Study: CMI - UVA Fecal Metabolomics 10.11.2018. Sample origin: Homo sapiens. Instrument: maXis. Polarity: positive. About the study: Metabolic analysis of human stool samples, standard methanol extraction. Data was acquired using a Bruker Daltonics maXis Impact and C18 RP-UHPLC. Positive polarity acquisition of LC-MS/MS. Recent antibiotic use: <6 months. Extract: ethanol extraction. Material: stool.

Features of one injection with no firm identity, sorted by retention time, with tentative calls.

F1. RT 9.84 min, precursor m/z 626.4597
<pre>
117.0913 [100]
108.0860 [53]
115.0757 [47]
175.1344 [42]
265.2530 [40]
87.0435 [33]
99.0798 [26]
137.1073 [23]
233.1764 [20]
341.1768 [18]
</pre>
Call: By mass alone: 137.1073 C8H13N2+, 117.0913 C6H13O2+, 115.0757 C6H11O2+.

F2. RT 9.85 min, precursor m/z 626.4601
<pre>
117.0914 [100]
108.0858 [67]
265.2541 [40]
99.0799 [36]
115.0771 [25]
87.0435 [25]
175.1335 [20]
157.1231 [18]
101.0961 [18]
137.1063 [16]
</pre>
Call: By mass alone: 157.1231 C9H17O2+, 117.0914 C6H13O2+, 101.0961 C6H13O+.

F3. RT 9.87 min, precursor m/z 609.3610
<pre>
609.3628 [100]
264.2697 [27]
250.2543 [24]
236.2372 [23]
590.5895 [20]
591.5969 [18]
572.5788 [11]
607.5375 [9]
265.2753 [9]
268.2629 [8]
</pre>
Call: No confident match or formula.

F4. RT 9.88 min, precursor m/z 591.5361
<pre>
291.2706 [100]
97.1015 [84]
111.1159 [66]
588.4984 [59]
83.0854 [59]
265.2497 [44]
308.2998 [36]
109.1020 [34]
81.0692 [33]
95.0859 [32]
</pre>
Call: Tentative composition C38H71O4+. This scan alone may not settle the call.

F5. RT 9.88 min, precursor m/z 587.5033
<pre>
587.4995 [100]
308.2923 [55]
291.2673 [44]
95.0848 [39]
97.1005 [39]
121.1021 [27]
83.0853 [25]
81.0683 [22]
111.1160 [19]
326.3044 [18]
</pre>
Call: By mass alone: 83.0853 C6H11+.

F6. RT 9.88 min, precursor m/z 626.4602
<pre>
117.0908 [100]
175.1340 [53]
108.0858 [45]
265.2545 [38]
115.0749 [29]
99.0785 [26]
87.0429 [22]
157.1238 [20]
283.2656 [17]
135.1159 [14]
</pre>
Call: Not annotated.

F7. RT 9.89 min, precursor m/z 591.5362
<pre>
97.1018 [100] = C7H13+
291.2693 [87] = C20H35O+
111.1165 [66] = C8H15+
588.5038 [54]
83.0854 [53] = C6H11+
308.2973 [46]
265.2541 [43] = C18H33O+
273.2590 [40] = C20H33+
109.1016 [35] = C8H13+
81.0707 [31] = C6H9+
</pre>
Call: Tentative composition C38H71O4+.

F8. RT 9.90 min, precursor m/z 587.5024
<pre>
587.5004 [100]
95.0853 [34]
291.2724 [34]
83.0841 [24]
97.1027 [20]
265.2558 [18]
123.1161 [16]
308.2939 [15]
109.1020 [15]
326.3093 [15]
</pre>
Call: Tentative composition C36H68NaO4+.

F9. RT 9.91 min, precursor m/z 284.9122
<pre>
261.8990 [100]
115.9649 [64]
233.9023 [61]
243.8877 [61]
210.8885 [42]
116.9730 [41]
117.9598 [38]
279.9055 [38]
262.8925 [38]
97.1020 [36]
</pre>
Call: Reads as inorganic or metal-containing ion.

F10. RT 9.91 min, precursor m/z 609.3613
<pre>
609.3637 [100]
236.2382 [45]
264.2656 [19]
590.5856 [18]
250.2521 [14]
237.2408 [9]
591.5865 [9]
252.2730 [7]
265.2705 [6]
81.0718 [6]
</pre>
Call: Unassigned.

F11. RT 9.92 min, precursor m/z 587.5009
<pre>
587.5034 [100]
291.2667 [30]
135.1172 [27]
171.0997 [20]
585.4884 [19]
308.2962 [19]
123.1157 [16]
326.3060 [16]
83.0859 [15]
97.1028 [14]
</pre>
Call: Tentative composition C36H68NaO4+. This scan alone may not settle the call.

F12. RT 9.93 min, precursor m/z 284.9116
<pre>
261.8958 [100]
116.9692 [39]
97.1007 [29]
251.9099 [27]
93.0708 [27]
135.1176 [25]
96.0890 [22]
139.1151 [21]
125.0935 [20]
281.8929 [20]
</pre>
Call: Reads as inorganic or metal-containing ion. This scan alone may not settle the call.

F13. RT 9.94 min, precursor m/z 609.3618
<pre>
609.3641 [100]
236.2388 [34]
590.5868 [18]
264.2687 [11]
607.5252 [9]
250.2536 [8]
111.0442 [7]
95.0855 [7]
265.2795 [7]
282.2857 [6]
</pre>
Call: By mass alone: 111.0442 C6H7O2+, 95.0855 C7H11+.

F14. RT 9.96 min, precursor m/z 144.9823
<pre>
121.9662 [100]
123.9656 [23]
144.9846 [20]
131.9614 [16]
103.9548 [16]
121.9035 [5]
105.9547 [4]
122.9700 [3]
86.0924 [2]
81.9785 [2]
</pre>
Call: Reads as inorganic or metal-containing ion.

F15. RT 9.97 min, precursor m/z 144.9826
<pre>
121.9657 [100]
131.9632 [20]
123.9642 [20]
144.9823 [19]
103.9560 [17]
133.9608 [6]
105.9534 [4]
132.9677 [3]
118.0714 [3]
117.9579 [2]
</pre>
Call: Reads as inorganic or metal-containing ion.

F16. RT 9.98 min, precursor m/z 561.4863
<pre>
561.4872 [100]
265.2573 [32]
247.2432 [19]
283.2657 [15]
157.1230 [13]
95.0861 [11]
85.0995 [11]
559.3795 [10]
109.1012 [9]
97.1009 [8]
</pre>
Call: Tentative composition C34H66NaO4+. Another ion of the same compound would help confirm this.

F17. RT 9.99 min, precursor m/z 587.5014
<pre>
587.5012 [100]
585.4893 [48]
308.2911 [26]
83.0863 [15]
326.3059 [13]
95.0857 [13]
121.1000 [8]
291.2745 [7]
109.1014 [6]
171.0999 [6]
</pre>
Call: Tentative composition C36H68NaO4+. This scan alone may not settle the call.

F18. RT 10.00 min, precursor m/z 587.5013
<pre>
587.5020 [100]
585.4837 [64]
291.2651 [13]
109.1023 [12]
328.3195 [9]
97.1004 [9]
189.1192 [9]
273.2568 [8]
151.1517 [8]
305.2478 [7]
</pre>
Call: Tentative composition C36H68NaO4+. This scan alone may not settle the call.

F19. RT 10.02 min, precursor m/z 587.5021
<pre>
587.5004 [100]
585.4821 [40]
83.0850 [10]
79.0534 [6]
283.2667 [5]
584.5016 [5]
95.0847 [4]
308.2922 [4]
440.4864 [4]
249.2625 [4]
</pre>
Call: Tentative composition C36H68NaO4+. This scan alone may not settle the call.
